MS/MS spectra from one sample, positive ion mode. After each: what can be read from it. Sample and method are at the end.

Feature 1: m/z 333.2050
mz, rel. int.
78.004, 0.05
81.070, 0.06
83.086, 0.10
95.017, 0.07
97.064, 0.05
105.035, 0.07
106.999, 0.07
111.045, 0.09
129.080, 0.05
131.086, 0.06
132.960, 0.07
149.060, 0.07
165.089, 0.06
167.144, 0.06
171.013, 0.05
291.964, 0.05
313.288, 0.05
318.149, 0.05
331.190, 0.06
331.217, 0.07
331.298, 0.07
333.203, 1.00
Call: Low-mass fragments fit 167.144 C11H19O+, 131.086 C10H11+, 111.045 C6H7O2+, 83.086 C6H11+, 81.070 C6H9+. Retention 312 s.

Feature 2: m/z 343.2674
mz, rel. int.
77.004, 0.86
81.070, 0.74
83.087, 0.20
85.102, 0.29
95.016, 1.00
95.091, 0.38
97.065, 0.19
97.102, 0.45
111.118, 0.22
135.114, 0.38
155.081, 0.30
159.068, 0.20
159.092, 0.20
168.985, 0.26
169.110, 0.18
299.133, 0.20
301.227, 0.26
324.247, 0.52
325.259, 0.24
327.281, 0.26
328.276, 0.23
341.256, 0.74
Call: Tentative composition C20H39O2S+. A better scan would help confirm this. Retention 324 s.

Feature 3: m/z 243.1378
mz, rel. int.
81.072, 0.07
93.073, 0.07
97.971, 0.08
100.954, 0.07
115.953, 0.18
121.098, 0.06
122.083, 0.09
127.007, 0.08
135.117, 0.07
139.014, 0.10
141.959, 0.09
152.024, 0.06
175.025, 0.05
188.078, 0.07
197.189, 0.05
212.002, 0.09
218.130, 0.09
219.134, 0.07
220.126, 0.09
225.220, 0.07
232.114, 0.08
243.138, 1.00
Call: Low-mass fragments fit 135.117 C10H15+. Retention 312 s.

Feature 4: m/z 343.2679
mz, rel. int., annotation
77.005, 0.89, C2H5OS+
81.070, 0.64, C6H9+
83.086, 0.33, C6H11+
93.070, 0.14, C7H9+
95.016, 1.00, C2H7O2S+
95.085, 0.50, C7H11+
109.103, 0.16, 
121.102, 0.26, C9H13+
123.119, 0.20, 
132.055, 0.16, 
137.133, 0.24, C10H17+
143.054, 0.14, 
145.070, 0.13, 
171.082, 0.15, 
181.104, 0.13, C11H17S+
249.259, 0.17, C18H33+ (C2H6O2S lost)
307.245, 0.25, C20H35S+ (2 H2O lost)
323.238, 0.39, 
325.254, 0.70, 
326.263, 0.32, 
327.268, 0.20, 
341.252, 0.85, 
Call: Tentative composition C20H39O2S+. Estimated probability 0.59. Retention 310 s.

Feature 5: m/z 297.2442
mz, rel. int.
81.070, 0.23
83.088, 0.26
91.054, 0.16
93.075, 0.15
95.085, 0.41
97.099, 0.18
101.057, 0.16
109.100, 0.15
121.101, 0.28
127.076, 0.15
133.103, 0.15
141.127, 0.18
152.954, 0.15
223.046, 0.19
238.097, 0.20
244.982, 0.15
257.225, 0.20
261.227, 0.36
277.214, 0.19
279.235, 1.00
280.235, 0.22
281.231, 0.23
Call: Tentative composition C18H33O3+. Retention 313 s.

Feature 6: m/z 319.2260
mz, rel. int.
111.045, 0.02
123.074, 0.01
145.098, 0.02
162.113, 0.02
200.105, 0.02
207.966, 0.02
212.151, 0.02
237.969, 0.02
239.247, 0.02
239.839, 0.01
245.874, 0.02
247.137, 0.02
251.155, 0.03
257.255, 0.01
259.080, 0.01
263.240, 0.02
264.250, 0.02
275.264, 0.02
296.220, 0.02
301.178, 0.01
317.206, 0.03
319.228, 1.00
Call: Low-mass fragments fit 111.045 C6H7O2+. Retention 321 s.

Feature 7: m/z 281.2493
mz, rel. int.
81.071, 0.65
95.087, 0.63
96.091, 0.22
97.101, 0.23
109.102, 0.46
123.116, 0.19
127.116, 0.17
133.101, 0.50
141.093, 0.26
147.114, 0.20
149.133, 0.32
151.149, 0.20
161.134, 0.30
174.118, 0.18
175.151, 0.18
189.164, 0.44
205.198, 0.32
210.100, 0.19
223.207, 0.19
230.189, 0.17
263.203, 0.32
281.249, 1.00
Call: Ion formula C18H33O2+; adduct and structure open. Some main peaks are unassigned, so the spectrum may be mixed. Retention 310 s.

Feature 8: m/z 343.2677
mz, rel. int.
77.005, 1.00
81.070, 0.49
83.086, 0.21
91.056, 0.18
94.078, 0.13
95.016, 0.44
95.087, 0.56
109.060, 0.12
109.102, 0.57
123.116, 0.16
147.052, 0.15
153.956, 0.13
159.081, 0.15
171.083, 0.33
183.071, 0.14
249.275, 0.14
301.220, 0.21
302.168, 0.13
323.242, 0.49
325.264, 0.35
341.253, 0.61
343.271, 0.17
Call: Mass differences fit C3H6 to 301.220. Low-mass fragments fit 95.087 C7H11+, 83.086 C6H11+, 81.070 C6H9+. Retention 320 s.

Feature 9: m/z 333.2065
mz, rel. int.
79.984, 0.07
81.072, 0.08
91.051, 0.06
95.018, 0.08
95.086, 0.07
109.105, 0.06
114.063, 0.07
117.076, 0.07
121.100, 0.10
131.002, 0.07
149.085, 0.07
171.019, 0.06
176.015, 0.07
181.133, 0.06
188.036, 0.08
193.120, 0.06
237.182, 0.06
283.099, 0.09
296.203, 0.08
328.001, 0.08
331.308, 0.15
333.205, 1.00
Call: Low-mass fragments fit 95.086 C7H11+. Retention 311 s.

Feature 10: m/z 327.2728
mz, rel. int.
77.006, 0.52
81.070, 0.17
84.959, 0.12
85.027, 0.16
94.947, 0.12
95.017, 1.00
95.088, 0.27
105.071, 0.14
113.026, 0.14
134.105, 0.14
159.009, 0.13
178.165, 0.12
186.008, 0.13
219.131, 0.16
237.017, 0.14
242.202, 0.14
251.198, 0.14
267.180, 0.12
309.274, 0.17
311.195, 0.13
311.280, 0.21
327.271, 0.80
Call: Low-mass fragments fit 105.071 C8H9+, 81.070 C6H9+. Retention 323 s.

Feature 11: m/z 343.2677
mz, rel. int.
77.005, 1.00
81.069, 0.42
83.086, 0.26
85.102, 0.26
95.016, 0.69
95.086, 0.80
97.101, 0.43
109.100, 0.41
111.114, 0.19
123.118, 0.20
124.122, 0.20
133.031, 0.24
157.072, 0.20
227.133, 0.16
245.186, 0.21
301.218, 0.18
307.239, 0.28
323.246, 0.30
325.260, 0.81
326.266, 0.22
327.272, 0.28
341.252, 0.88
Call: Tentative composition C20H39O2S+. Retention 319 s.

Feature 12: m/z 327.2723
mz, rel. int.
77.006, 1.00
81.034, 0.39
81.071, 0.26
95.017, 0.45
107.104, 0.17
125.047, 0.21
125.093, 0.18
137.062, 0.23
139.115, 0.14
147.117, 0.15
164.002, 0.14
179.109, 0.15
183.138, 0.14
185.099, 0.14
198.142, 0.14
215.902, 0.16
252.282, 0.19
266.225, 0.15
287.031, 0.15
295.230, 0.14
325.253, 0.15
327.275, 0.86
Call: Low-mass fragments fit 81.071 C6H9+. Retention 311 s.

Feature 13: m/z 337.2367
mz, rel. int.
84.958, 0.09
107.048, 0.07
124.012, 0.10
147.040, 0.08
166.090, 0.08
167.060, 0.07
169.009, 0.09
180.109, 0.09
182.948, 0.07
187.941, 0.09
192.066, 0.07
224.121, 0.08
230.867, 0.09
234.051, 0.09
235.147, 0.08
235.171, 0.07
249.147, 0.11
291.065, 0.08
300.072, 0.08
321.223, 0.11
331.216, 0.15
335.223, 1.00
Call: Formula candidates: C20H33O4+ (19% of fragment height). Retention 308 s.

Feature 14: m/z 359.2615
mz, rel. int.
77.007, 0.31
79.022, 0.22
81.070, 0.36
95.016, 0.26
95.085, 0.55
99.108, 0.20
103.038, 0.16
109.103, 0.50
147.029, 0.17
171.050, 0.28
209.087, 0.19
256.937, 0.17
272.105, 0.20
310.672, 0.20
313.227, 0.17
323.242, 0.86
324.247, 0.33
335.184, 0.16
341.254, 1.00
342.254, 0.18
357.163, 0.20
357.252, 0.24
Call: Low-mass fragments fit 95.085 C7H11+, 81.070 C6H9+. Formula candidates: C20H39O3S+ (44% of fragment height). Retention 316 s.

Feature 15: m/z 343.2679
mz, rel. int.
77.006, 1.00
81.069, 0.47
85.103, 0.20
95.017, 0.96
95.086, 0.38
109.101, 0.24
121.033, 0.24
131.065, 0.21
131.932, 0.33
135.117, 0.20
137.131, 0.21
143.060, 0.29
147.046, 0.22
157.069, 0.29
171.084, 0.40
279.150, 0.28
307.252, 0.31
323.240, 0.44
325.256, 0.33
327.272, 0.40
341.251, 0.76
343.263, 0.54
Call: Mass differences fit H2O to 325.256. Formula candidates: C20H39O2S+ (67% of fragment height). If right, neutral C20H38O2S, [M+H]+. Assuming C20H39O2S+: assigned ions: 325.256 C20H37OS+, 171.084 C9H15OS+, 157.069 C8H13OS+, 135.117 C10H15+, 121.033 C4H9O2S+, 109.101 C8H13+, 95.086 C7H11+, 95.017 C2H7O2S+, 81.069 C6H9+, 77.006 C2H5OS+. Retention 321 s.

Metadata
MS platform: maXis
Sample: run type: blank
Title: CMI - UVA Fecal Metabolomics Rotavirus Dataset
Keywords: CMI, GNPS, Fecal, Metabolomics
Repository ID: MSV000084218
